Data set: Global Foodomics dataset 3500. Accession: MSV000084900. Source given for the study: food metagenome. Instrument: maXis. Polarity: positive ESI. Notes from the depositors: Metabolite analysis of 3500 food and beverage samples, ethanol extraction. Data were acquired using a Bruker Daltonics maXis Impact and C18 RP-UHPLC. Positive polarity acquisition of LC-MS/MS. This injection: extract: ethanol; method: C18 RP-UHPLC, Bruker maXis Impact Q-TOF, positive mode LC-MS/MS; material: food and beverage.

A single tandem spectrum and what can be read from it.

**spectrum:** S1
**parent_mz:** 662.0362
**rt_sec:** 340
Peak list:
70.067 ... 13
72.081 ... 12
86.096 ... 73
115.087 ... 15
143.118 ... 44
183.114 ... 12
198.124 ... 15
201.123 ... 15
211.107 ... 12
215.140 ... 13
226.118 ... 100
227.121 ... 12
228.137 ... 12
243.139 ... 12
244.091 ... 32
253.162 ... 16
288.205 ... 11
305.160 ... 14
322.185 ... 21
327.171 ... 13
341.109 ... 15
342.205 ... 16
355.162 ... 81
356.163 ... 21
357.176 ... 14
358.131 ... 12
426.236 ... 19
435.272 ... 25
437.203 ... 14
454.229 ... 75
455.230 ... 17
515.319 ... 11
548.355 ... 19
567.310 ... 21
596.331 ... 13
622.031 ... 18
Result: Fragments with one fitting formula: 143.118 C7H15N2O+, 86.096 C5H12N+, 72.081 C4H10N+. Often a marker: 86.096 (leucine or isoleucine immonium); isomers are possible.
